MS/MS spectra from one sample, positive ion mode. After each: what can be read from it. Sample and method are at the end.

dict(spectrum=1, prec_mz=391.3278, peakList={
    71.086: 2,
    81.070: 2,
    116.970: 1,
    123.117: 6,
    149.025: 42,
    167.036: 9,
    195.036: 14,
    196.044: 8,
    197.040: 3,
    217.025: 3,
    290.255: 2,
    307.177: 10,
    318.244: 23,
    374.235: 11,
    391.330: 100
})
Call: Fragments with one fitting formula: 123.117 C9H15+, 71.086 C5H11+. tR 1.2 min.

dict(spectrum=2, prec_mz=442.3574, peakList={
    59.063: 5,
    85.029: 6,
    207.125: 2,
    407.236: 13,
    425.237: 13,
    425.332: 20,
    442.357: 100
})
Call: Losses from the precursor: NH3 to 425.332. Fragments with one fitting formula: 85.029 C4H5O2+. tR 1.2 min.

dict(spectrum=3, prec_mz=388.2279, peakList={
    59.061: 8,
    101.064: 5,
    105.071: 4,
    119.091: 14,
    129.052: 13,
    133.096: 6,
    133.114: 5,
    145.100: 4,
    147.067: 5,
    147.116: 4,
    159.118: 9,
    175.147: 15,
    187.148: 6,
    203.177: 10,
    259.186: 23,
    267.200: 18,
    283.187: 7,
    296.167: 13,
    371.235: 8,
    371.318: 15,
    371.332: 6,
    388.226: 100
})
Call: Losses from the precursor: C5H7NO3 to 259.186. Fragments with one fitting formula: 159.118 C12H15+, 147.116 C11H15+, 59.061 C2H7N2+. tR 1.3 min.

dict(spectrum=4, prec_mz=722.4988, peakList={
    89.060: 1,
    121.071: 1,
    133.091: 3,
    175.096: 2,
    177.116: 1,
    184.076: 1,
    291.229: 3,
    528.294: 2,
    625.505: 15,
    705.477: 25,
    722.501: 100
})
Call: Losses from the precursor: NH3 to 705.477. Fragments with one fitting formula: 89.060 C4H9O2+. tR 1.5 min.

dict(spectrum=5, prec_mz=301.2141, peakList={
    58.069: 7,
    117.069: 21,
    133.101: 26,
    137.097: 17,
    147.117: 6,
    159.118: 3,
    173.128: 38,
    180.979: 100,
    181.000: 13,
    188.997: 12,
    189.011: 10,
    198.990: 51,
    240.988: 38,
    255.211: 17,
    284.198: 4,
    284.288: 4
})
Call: Losses from the precursor: CH2O2 to 255.211. Fragments with one fitting formula: 147.117 C11H15+, 137.097 C9H13O+, 133.101 C10H13+, 117.069 C9H9+. tR 1.5 min.

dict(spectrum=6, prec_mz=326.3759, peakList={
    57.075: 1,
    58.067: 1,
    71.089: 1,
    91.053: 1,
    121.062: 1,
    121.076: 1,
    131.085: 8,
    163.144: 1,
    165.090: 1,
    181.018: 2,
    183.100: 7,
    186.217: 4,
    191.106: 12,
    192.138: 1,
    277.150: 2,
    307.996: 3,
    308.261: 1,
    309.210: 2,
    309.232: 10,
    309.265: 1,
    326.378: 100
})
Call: Fragments with one fitting formula: 121.076 C7H9N2+. tR 1.6 min.

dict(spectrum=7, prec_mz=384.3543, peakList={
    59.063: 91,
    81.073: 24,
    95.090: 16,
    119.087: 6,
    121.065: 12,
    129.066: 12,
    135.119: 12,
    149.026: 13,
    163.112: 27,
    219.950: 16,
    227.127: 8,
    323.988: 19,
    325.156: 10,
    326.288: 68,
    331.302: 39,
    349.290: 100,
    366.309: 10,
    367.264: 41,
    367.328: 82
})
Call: Losses from the precursor: NH3 to 367.328. Fragments with one fitting formula: 129.066 C5H9N2O2+. tR 1.8 min.

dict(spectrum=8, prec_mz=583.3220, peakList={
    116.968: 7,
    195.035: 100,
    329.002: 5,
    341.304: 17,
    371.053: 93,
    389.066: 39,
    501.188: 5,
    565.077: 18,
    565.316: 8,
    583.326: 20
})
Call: Ion formula C27H52O11P+; adduct and structure open. This ion alone may not settle the call. Much of the strong signal is not assigned to this ion. tR 1.8 min.

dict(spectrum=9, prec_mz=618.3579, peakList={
    155.010: (5, "C3H8O5P+"),
    341.303: (100, "C21H41O3+"),
    421.270: (5, "C21H42O6P+ (C6H15NO6 lost)"),
    565.311: (20, "C27H50O10P+ (2 H2O + NH3 lost)"),
    583.320: 74,
    601.333: (35, "C27H54O12P+ (NH3 lost)")
})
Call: Best ion formula, uncertain: C27H57NO12P+. This ion alone may not settle the call. tR 1.9 min.

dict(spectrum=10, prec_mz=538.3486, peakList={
    184.073: (69, "C5H15NO4P+"),
    223.058: 4,
    281.052: 10,
    397.284: (7, "C23H42O3P+ (C3H11NO5 lost)"),
    435.231: 2,
    435.257: 10,
    477.180: 3,
    478.174: 21,
    480.344: (15, "C24H51NO6P+ (C2H2O2 lost)"),
    538.347: (100, "C26H53NO8P+ precursor")
})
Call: Ion C26H53NO8P+, likely [M+H]+ of C26H52NO8P; structure open. Class: Glycerophospholipids. tR 1.9 min.

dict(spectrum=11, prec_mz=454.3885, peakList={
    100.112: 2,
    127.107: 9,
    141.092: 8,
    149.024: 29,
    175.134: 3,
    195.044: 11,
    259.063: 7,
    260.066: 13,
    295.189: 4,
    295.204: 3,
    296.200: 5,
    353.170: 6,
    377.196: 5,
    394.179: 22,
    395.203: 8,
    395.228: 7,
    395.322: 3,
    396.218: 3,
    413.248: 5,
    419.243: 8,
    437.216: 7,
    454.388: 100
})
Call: Fragments with one fitting formula: 141.092 C8H13O2+, 100.112 C6H14N+. tR 2.4 min.

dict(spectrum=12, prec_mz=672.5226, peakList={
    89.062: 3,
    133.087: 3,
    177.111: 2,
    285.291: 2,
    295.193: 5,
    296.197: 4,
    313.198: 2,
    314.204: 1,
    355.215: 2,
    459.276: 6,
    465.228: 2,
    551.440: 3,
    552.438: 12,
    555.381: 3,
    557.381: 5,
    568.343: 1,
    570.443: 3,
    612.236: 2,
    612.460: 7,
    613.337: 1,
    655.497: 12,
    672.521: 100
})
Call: Best ion formula, uncertain: C34H74NO11+. The call may need more than this one scan. tR 2.4 min.

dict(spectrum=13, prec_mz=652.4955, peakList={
    89.060: 2,
    184.073: (7, "C9H12O4+•"),
    195.040: 2,
    309.280: (60, "C20H37O2+"),
    511.417: 5,
    590.149: 4,
    634.441: 4,
    635.378: 7,
    635.465: 11,
    635.486: 13,
    652.494: (100, "C34H70NO10+ precursor")
})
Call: Ion C34H70NO10+, likely [M+NH4]+ of C34H66O10; structure open. This scan alone may not settle the call. tR 3.0 min.
Structure candidates for C34H66O10 [M+NH4]+, most likely first: CCCCCCCCC=CCCCCCCCC(=O)OCCOCCOCCOCCOCCOCCOCCOCCO, p=37% | something else, p=63%

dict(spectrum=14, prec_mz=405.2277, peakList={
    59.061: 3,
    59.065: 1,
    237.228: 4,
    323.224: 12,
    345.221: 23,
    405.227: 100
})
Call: Tentative formulas, best first: C24H29N4O2+ (78% of fragment height). Fragments with one fitting formula: 59.061 C2H7N2+. tR 3.2 min.

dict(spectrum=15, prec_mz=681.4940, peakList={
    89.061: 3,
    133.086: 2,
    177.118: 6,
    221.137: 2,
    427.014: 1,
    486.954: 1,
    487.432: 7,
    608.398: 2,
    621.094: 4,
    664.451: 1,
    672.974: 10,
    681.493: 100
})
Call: Fragments with one fitting formula: 133.086 C6H13O3+, 89.061 C4H9O2+. Often a marker: 133.086 (polyethylene glycol unit), 89.061 (polyethylene glycol unit); isomers are possible. tR 3.4 min.

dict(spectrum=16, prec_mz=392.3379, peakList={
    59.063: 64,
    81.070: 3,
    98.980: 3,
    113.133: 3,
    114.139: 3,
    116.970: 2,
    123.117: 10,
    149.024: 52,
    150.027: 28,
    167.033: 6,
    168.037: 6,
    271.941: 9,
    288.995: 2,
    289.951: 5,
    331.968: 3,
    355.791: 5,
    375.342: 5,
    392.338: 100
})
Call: Fragments with one fitting formula: 123.117 C9H15+, 81.070 C6H9+. tR 3.6 min.

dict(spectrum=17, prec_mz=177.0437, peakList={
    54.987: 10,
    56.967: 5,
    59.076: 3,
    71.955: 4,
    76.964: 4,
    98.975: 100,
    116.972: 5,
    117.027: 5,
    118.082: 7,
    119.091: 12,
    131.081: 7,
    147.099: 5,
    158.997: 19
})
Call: Likely metal adduct ion. tR 4.5 min.

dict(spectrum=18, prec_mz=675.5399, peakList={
    184.074: (43, "C5H15NO4P+"),
    517.434: 2,
    675.543: (100, "C37H76N2O6P+ precursor")
})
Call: Ion C37H76N2O6P+, likely [M+H]+ of C37H75N2O6P; structure open. tR 5.2 min.

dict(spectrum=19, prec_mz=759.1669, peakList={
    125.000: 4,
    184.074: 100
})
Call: Tentative formulas, best first: C40H32NaO14+ (82% of fragment height). tR 6.3 min.

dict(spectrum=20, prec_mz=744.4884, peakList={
    120.968: (1, "C2H2O4P+"),
    164.010: 1,
    184.076: (6, "C12H10NO+"),
    185.080: 1,
    314.270: (2, "C18H36NO3+"),
    461.202: 2,
    479.213: 1,
    575.500: 9,
    581.499: 2,
    601.506: 4,
    602.511: 4,
    603.457: 3,
    603.502: 12,
    603.530: 2,
    701.447: (23, "C39H67NaO7P+ (C2H5N lost)"),
    744.494: (100, "C41H72NNaO7P+ precursor")
})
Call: A weak lead: PE O-36:6, C41H72NO7P, [M+Na]+. This ion alone may not settle the call. tR 6.3 min.

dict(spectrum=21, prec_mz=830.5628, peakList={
    146.983: (1, "C2H5NaO4P+"),
    184.072: 1,
    625.513: 2,
    647.494: 19,
    771.489: (16, "C43H73NaO8P+ (C3H9N lost)"),
    784.584: 1,
    808.599: 1,
    827.895: 1,
    830.563: (100, "C46H82NNaO8P+ precursor")
})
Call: Ion C46H82NNaO8P+, likely [M+Na]+ of C46H82NO8P; structure open. Class: Glycerophospholipids. tR 6.4 min.

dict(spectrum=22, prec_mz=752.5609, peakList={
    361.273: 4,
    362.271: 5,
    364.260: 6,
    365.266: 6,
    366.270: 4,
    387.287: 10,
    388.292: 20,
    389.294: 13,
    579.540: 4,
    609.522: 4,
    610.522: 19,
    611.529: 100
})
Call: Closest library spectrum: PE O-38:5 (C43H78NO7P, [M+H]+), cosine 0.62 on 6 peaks; too weak to name it. tR 6.7 min.

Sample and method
Source: Mus musculus
Sample: genotype: db/m control; method: positive ion mode; material: Retina; health: control
Dataset: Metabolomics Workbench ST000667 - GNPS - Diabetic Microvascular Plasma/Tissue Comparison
